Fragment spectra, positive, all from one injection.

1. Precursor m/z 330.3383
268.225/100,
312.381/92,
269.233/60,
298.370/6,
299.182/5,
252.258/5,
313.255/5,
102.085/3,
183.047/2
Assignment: Tentative composition C20H44NO2+. Some main peaks are unassigned, so the spectrum may be mixed. It comes off at 536 s.

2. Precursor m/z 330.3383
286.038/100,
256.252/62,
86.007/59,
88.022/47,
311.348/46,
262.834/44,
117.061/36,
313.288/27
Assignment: Tentative composition C20H44NO2+. Some main peaks are unassigned, so the spectrum may be mixed. It comes off at 566 s.

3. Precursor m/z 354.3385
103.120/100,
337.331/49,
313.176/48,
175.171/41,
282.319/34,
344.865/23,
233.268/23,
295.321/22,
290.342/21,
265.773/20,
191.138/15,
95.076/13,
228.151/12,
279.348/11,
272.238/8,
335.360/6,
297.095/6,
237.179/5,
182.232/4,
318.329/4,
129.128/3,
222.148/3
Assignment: Tentative composition C22H44NO2+. This scan alone may not settle the call. Some main peaks are unassigned, so the spectrum may be mixed. It comes off at 577 s.

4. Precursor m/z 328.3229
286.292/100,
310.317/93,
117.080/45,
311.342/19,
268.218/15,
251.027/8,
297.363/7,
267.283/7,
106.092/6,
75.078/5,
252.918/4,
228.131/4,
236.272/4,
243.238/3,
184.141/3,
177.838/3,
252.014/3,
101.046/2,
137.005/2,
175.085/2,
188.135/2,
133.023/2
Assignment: Tentative composition C20H42NO2+. This scan alone may not settle the call. Some main peaks are unassigned, so the spectrum may be mixed. It comes off at 579 s.

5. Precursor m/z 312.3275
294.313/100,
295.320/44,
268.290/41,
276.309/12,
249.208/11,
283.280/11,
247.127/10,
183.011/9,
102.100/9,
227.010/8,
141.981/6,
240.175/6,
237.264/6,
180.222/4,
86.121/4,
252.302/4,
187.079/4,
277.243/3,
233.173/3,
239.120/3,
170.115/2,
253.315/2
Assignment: The ion is C20H42NO+. This scan alone may not settle the call. It comes off at 555 s.

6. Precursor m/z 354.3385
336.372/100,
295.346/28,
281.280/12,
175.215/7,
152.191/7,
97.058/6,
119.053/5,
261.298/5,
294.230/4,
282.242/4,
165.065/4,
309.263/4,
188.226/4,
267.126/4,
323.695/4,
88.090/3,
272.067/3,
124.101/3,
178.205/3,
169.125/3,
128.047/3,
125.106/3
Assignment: Tentative composition C22H44NO2+. This scan alone may not settle the call. Some main peaks are unassigned, so the spectrum may be mixed. It comes off at 527 s.

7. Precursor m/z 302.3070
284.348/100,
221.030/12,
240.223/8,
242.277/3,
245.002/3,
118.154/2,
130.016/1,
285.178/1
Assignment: Tentative composition C18H40NO2+. Some main peaks are unassigned, so the spectrum may be mixed. It comes off at 551 s.

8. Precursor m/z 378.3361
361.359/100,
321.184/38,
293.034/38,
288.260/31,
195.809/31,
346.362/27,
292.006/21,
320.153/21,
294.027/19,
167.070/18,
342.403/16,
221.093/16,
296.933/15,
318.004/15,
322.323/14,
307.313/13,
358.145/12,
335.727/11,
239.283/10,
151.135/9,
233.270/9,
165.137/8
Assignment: The ion is C22H45NNaO2+. Another ion of the same compound would help confirm this. Some main peaks are unassigned, so the spectrum may be mixed. It comes off at 580 s.

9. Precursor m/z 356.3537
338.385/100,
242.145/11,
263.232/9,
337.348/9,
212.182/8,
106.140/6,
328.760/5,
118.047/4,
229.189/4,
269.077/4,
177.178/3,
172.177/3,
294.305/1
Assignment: The ion is C22H46NO2+. This scan alone may not settle the call. Some main peaks are unassigned, so the spectrum may be mixed. It comes off at 547 s.

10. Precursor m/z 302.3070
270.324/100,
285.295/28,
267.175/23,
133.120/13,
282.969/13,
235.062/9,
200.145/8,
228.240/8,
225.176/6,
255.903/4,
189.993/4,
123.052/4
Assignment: Tentative composition C18H40NO2+. This scan alone may not settle the call. Some main peaks are unassigned, so the spectrum may be mixed. It comes off at 532 s.

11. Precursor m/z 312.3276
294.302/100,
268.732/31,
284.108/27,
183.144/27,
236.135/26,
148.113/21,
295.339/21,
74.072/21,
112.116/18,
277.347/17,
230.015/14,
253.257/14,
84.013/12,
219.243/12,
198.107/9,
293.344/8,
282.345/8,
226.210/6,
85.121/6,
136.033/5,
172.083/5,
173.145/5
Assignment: Tentative composition C20H42NO+. This scan alone may not settle the call. Some main peaks are unassigned, so the spectrum may be mixed. It comes off at 544 s.

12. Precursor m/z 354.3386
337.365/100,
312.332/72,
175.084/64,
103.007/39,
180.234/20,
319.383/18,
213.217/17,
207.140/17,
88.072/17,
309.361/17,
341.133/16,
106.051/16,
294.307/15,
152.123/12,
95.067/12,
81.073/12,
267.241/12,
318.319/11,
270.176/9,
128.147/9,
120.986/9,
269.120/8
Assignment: The ion is C22H44NO2+. This scan alone may not settle the call. Some main peaks are unassigned, so the spectrum may be mixed. It comes off at 557 s.

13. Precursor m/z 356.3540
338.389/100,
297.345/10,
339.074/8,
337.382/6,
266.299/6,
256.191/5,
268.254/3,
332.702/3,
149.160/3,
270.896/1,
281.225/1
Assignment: Tentative composition C22H46NO2+. Some main peaks are unassigned, so the spectrum may be mixed. It comes off at 537 s.

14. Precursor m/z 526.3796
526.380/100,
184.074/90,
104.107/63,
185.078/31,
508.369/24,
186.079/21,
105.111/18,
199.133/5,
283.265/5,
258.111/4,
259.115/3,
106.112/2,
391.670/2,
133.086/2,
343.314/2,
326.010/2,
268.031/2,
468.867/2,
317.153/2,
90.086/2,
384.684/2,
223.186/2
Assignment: The ion is C26H55NO7P+. The selected precursor is its M+2 isotope peak. It comes off at 561 s.

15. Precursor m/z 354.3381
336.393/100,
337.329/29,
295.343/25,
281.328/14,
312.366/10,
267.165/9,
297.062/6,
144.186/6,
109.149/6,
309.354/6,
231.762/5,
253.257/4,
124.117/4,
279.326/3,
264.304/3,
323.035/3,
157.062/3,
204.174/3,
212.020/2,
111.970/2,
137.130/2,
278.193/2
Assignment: The ion is C22H44NO2+. This scan alone may not settle the call. Some main peaks are unassigned, so the spectrum may be mixed. It comes off at 547 s.

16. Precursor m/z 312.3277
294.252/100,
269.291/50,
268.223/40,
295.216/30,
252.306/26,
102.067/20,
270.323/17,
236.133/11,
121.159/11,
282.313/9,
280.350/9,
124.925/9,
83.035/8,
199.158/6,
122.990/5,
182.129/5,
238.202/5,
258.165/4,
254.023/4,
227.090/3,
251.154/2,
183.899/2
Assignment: Tentative composition C20H42NO+. This scan alone may not settle the call. Some main peaks are unassigned, so the spectrum may be mixed. It comes off at 534 s.

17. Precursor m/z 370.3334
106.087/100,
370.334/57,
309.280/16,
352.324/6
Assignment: Probably FA 18:1 amide of diethanolamine, C22H43NO3, as [M+H]+. It comes off at 541 s.
Annotated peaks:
m/z 106.087 C4H12NO2+
m/z 309.280 C20H37O2+ loss of C2H7NO
m/z 352.324 C22H42NO2+ loss of H2O
m/z 370.334 C22H44NO3+ (precursor)

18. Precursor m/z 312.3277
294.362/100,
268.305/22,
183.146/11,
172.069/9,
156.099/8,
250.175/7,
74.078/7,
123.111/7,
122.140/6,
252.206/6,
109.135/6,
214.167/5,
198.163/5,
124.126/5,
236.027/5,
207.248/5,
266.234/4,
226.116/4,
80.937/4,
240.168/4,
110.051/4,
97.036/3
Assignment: Tentative composition C20H42NO+. This scan alone may not settle the call. Some main peaks are unassigned, so the spectrum may be mixed. It comes off at 565 s.

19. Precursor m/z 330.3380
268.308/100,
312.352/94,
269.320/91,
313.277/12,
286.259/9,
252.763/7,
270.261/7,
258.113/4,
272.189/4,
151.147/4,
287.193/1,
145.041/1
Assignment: Tentative composition C20H44NO2+. Some main peaks are unassigned, so the spectrum may be mixed. It comes off at 546 s.

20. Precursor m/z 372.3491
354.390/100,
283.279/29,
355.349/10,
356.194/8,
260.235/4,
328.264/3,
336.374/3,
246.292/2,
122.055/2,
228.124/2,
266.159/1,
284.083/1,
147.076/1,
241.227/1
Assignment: The ion is C22H46NO3+. This scan alone may not settle the call. Some main peaks are unassigned, so the spectrum may be mixed. It comes off at 530 s.

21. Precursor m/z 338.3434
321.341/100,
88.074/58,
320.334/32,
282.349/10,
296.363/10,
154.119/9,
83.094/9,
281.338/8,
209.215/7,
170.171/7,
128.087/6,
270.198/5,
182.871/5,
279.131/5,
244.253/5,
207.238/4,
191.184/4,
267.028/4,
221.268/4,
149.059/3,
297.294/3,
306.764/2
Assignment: Tentative composition C22H44NO+. It comes off at 581 s.
Annotated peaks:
m/z 320.334 C22H42N+ loss of H2O

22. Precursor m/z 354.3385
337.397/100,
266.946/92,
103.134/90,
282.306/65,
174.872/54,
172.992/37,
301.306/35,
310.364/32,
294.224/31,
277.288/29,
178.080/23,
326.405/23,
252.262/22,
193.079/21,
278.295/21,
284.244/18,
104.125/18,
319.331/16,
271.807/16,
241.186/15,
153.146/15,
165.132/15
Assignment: Tentative composition C22H44NO2+. This scan alone may not settle the call. Some main peaks are unassigned, so the spectrum may be mixed. It comes off at 567 s.

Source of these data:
Organism: Homo sapiens
MS platform: LTQ Orbitrap Velos
Preparation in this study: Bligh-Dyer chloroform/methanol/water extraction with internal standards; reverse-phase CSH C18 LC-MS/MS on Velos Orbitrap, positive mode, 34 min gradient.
Strain: HEK293T
Treatment: viral protein orf10 plasmid
Material: cells
Time: 48 h
Study: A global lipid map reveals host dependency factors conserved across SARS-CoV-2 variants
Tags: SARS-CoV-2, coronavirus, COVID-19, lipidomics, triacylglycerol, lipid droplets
